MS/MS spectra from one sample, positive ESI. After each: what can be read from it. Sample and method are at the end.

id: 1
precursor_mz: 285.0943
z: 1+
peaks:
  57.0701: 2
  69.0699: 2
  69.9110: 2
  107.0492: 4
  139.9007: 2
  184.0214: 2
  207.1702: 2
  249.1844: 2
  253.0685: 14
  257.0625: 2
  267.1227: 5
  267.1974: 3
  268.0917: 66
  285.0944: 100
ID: Neutral losses: CH4O to 253.0685. Formula candidates: C17H17O2S+ 0.62; C11H18NaO7+ 0.25. Under C17H17O2S+: peaks explained: 253.0685 C16H13OS+, 107.0492 C7H7O+. Eluted at 944 s. Energy setting: 30.

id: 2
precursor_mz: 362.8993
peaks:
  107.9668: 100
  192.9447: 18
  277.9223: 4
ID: Likely salt cluster ion: N4O12Na5+. Estimated probability 0.97. Eluted at 946 s. Energy setting: 30.

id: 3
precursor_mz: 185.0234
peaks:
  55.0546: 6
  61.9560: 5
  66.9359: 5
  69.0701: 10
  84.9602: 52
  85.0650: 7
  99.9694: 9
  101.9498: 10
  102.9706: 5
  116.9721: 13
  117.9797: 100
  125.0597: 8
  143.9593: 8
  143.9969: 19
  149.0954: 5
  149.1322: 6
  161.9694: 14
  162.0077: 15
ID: Likely inorganic or metal-containing ion. Estimated probability 0.80. The spectrum may be mixed. Eluted at 947 s. Energy setting: 30.

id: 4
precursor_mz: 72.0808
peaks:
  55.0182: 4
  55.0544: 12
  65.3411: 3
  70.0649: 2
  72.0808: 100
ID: Ion formula C4H10N+; adduct and structure open. Estimated probability 1.00. Eluted at 947 s. Energy setting: 30.
Peak assignments: 72.0808 C4H10N+ (precursor) | 55.0544 C4H7+ (loss of NH3)

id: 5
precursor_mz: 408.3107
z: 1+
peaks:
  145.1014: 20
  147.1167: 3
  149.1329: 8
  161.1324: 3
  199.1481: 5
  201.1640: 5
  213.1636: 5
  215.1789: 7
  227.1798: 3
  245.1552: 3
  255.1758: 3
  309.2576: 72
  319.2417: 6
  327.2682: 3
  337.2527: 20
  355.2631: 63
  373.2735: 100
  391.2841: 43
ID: Tentatively 7alpha-hydroxy-3-oxo-5beta-cholan-24-oate, CC(CCC(=O)O)C1CCC2C3C(O)CC4CC(=O)CCC4(C)C3CCC12C or a related isomer (C24H38O4, [M+NH4]+). Class: Steroids and steroid derivatives. Estimated probability 0.63. Eluted at 948 s. Energy setting: 30.
Possible structures for C24H38O4 [M+NH4]+ (probability): 30% Apocholic acid, CC(CCC(=O)O)C1CCC2=C3CCC4CC(O)CCC4(C)C3CC(O)C21C | 12% 7alpha-hydroxy-3-oxo-5beta-cholan-24-oate, CC(CCC(=O)O)C1CCC2C3C(O)CC4CC(=O)CCC4(C)C3CCC12C | 58% something else
Peak assignments: 391.2841 C24H39O4+ (loss of NH3) | 373.2735 C24H37O3+ (loss of H2O + NH3) | 355.2631 C24H35O2+ (loss of 2 H2O + NH3) | 337.2527 C24H33O+ (loss of H9NO3) | 319.2417 C24H31+ (loss of H11NO4) | 309.2576 C23H33+ (loss of CH9NO4) | 215.1789 C16H23+ | 213.1636 C16H21+ | 201.1640 C15H21+ | 199.1481 C15H19+ | 149.1329 C11H17+ | 145.1014 C11H13+

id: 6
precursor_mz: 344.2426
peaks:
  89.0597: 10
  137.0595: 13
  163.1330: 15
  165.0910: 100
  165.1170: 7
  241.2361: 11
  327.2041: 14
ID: Likely formula C18H30O5 ([M+NH4]+, ion C18H34NO5+). Estimated probability 0.77. Eluted at 948 s. Energy setting: 30.
Peak assignments: 165.0910 C10H13O2+ | 163.1330 C8H19O3+ | 137.0595 C8H9O2+

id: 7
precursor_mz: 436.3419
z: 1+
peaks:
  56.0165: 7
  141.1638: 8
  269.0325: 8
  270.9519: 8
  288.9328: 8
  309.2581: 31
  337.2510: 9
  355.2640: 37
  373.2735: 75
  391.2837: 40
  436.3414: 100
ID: Tentative composition C26H46NO4+. This spectrum alone may not be enough to confirm it. Estimated probability 0.63. Eluted at 949 s. Energy setting: 30.
Peak assignments: 436.3414 C26H46NO4+ (precursor) | 391.2837 C24H39O4+ (loss of C2H7N) | 373.2735 C24H37O3+ (loss of C2H9NO) | 355.2640 C24H35O2+ (loss of C2H11NO2) | 309.2581 C23H33+ | 141.1638 C10H21+

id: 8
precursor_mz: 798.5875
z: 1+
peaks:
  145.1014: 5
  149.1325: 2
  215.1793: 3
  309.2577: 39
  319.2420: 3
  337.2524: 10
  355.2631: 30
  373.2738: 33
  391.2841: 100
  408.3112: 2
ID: Tentatively 7alpha-hydroxy-3-oxo-5beta-cholan-24-oate, CC(CCC(=O)O)C1CCC2C3C(O)CC4CC(=O)CCC4(C)C3CCC12C or a related isomer (C24H38O4, [2M+NH4]+). Class: Steroids and steroid derivatives. This ion alone may not settle the call. Estimated probability 0.61. Eluted at 949 s. Energy setting: 30.
Peak assignments: 391.2841 C24H39O4+ | 373.2738 C24H37O3+ | 355.2631 C24H35O2+ | 337.2524 C24H33O+ | 309.2577 C23H33+ | 145.1014 C11H13+

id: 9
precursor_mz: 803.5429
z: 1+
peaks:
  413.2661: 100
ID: Tentative composition C48H76NaO8+. This scan alone may not settle the call. Estimated probability 0.72. Eluted at 949 s. Energy setting: 30.
Peak assignments: 413.2661 C24H38NaO4+

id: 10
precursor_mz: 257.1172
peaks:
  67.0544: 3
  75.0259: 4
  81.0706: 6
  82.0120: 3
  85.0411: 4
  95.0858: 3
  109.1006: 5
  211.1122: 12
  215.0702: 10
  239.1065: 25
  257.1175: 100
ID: Likely formula C16H16O3 ([M+H]+, ion C16H17O3+). Estimated probability 0.70. Eluted at 950 s. Energy setting: 30.
Peak assignments: 257.1175 C16H17O3+ (precursor) | 239.1065 C16H15O2+ (loss of H2O) | 215.0702 C13H11O3+ (loss of C3H6) | 211.1122 C15H15O+ (loss of CH2O2) | 109.1006 C8H13+ | 95.0858 C7H11+ | 81.0706 C6H9+ | 67.0544 C5H7+

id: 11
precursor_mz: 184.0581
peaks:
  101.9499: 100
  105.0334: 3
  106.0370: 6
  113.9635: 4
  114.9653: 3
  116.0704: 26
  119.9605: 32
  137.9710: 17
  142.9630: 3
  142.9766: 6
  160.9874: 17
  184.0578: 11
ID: Likely inorganic or metal-containing ion. Estimated probability 0.80. The spectrum may be mixed. Eluted at 951 s. Energy setting: 30.

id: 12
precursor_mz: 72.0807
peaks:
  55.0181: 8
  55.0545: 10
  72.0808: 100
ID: Ion formula C4H10N+; adduct and structure open. This scan alone may not settle the call. Estimated probability 0.98. Eluted at 954 s. Energy setting: 30.
Peak assignments: 72.0808 C4H10N+ (precursor) | 55.0545 C4H7+ (loss of NH3)

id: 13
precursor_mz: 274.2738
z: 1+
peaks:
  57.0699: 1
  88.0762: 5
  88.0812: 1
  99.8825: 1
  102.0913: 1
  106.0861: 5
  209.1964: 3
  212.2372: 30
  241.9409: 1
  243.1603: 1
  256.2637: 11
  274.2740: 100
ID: Tentatively Lauryldiethanolamine, CCCCCCCCCCCCN(CCO)CCO or a related isomer (C16H35NO2, [M+H]+). Class: Organonitrogen compounds. Estimated probability 0.68. Eluted at 955 s. Energy setting: 30.
Possible structures for C16H35NO2 [M+H]+ (probability): 68% Lauryldiethanolamine, CCCCCCCCCCCCN(CCO)CCO | 32% something else
Peak assignments: 274.2740 C16H36NO2+ (precursor) | 256.2637 C16H34NO+ (loss of H2O) | 212.2372 C14H30N+ (loss of C2H6O2) | 106.0861 C4H12NO2+ | 102.0913 C5H12NO+ | 88.0762 C4H10NO+ | 57.0699 C4H9+

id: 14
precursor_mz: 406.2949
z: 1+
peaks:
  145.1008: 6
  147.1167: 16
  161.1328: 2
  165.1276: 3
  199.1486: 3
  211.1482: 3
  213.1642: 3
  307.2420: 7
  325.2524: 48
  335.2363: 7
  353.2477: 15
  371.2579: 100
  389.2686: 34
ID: [M+NH4]+ of C24H36O4, probably 3,12-Diketocholanic acid, CC(CCC(=O)O)C1CCC2C3CCC4CC(=O)CCC4(C)C3CC(=O)C12C. Estimated probability 0.72. Eluted at 955 s. Energy setting: 30.
Possible structures for C24H36O4 [M+NH4]+ (probability): 72% 3,12-Diketocholanic acid, CC(CCC(=O)O)C1CCC2C3CCC4CC(=O)CCC4(C)C3CC(=O)C12C | 5% 3,7-Diketocholanic acid, CC(CCC(=O)O)C1CCC2C3C(=O)CC4CC(=O)CCC4(C)C3CCC12C | 23% something else
Peak assignments: 389.2686 C24H37O4+ (loss of NH3) | 371.2579 C24H35O3+ (loss of H2O + NH3) | 353.2477 C24H33O2+ (loss of 2 H2O + NH3) | 335.2363 C24H31O+ (loss of H9NO3) | 325.2524 C23H33O+ (loss of CH7NO3) | 307.2420 C23H31+ (loss of CH9NO4) | 147.1167 C11H15+ | 145.1008 C11H13+

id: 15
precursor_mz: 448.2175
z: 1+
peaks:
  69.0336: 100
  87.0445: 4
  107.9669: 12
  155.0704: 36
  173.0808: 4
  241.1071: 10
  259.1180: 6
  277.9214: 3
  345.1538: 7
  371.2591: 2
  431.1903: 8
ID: [M+NH4]+ of C20H30O10; best candidate, uncertain: CC1CC(=O)OC(C)CC(=O)OC(C)CC(=O)OC(C)CC(=O)OC(C)CC(=O)O1. Class: Carboxylic acids and derivatives. Estimated probability 0.51. Eluted at 957 s. Energy setting: 30.
Possible structures for C20H30O10 [M+NH4]+ (probability): 51% CC1CC(=O)OC(C)CC(=O)OC(C)CC(=O)OC(C)CC(=O)OC(C)CC(=O)O1 | 49% something else
Peak assignments: 431.1903 C20H31O10+ (loss of NH3) | 345.1538 C16H25O8+ | 259.1180 C12H19O6+ | 241.1071 C12H17O5+ | 155.0704 C8H11O3+ | 87.0445 C4H7O2+ | 69.0336 C4H5O+

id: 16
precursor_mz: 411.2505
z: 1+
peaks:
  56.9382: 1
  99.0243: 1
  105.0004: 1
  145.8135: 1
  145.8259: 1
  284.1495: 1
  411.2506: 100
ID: Ion formula C24H36NaO4+; adduct and structure open. This ion alone may not settle the call. Eluted at 957 s. Energy setting: 30.

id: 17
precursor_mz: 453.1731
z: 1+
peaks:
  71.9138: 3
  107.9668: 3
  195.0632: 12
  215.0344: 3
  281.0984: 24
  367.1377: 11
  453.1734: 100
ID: Likely formula C20H30O10 ([M+Na]+, ion C20H30NaO10+). Eluted at 958 s. Energy setting: 30.

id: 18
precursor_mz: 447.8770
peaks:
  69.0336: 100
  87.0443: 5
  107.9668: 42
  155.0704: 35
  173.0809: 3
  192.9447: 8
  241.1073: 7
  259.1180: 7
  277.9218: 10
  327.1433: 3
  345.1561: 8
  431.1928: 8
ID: Likely salt cluster ion: N5O15Na6+. This scan alone may not settle the call. Estimated probability 0.82. The spectrum may be mixed. Eluted at 959 s. Energy setting: 30.

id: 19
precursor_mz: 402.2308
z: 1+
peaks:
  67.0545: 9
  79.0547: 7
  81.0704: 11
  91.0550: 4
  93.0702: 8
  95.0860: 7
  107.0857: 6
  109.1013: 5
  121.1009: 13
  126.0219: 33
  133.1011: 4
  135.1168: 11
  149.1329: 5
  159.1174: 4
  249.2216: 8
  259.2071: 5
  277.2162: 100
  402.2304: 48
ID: Tentatively the lipid FA 18:3;O amide of taurine (C20H35NO5S, [M+H]+). Estimated probability 0.61. Eluted at 960 s. Energy setting: 30.
Peak assignments: 402.2304 C20H36NO5S+ (precursor) | 277.2162 C18H29O2+ | 249.2216 C17H29O+ | 149.1329 C11H17+ | 135.1168 C10H15+ | 133.1011 C10H13+ | 126.0219 C2H8NO3S+ | 121.1009 C9H13+ | 109.1013 C8H13+ | 107.0857 C8H11+ | 95.0860 C7H11+ | 93.0702 C7H9+ | 81.0704 C6H9+ | 79.0547 C6H7+ | 67.0545 C5H7+

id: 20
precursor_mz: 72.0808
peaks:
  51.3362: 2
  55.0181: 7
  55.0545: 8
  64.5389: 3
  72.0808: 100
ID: Ion formula C4H10N+; adduct and structure open. This scan alone may not settle the call. Eluted at 962 s. Energy setting: 30.

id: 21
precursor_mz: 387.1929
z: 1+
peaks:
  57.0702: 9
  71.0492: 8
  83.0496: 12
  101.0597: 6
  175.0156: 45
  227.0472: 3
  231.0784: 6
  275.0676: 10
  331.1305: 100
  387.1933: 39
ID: Tentative composition C21H27N2O5+. Eluted at 965 s. Energy setting: 30.

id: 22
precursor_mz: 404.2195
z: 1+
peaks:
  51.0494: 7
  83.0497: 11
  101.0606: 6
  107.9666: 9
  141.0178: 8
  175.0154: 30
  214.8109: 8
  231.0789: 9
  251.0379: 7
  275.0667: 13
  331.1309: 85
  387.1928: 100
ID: Likely metal adduct ion. Estimated probability 0.57. Eluted at 965 s. Energy setting: 30.

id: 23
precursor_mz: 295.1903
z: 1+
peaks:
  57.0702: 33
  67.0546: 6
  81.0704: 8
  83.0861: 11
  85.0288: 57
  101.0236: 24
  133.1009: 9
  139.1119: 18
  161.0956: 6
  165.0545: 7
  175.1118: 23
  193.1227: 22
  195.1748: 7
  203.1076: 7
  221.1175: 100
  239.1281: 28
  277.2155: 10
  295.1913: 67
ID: Likely formula C17H26O4 ([M+H]+, ion C17H27O4+). Estimated probability 0.86. Eluted at 966 s. Energy setting: 30.
Peak assignments: 295.1913 C17H27O4+ (precursor) | 239.1281 C13H19O4+ (loss of C4H8) | 221.1175 C13H17O3+ (loss of C4H10O) | 195.1748 C13H23O+ | 193.1227 C12H17O2+ | 175.1118 C12H15O+ | 165.0545 C9H9O3+ | 161.0956 C11H13O+ | 139.1119 C9H15O+ | 133.1009 C10H13+ | 101.0236 C4H5O3+ | 85.0288 C4H5O2+ | 83.0861 C6H11+ | 81.0704 C6H9+ | 67.0546 C5H7+ | 57.0702 C4H9+

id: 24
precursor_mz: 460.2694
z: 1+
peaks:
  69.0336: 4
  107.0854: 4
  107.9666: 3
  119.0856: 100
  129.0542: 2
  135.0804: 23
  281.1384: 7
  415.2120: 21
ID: Neutral losses: C2H7N to 415.2120. Formula candidates: C26H38NO6+ 0.90. Under C26H38NO6+: fragments: 415.2120 C24H31O6+, 281.1384 C15H21O5+, 135.0804 C9H11O+, 119.0856 C9H11+, 69.0336 C4H5O+. Eluted at 966 s. Energy setting: 30.

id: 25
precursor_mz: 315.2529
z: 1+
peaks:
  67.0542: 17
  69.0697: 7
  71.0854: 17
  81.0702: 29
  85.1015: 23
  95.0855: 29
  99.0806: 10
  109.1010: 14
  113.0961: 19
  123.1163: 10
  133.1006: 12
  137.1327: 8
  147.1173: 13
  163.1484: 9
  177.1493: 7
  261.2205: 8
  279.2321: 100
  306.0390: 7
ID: Likely formula C18H34O4 ([M+H]+, ion C18H35O4+). Class: Fatty Acyls. Estimated probability 0.89. Eluted at 967 s. Energy setting: 30.
Peak assignments: 279.2321 C18H31O2+ (loss of 2 H2O) | 261.2205 C18H29O+ (loss of 3 H2O) | 177.1493 C9H21O3+ | 163.1484 C12H19+ | 147.1173 C11H15+ | 137.1327 C10H17+ | 133.1006 C10H13+ | 123.1163 C9H15+ | 113.0961 C7H13O+ | 109.1010 C8H13+ | 99.0806 C6H11O+ | 95.0855 C7H11+ | 85.1015 C6H13+ | 81.0702 C6H9+ | 71.0854 C5H11+ | 69.0697 C5H9+ | 67.0542 C5H7+

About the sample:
MS platform: Thermo Q Exactive Orbitrap
Study design: Mouse intestinal contents were profiled by untargeted metabolomics to see how enterotoxigenic Bacteroides fragilis and its toxin BFT change the gut metabolome.
Run type: pooled QC
Sample: material: Feces; chromatography: Reversed phase; Thermo Hypersil GOLD aQ (100 x 2.1mm,1.9um)
Study: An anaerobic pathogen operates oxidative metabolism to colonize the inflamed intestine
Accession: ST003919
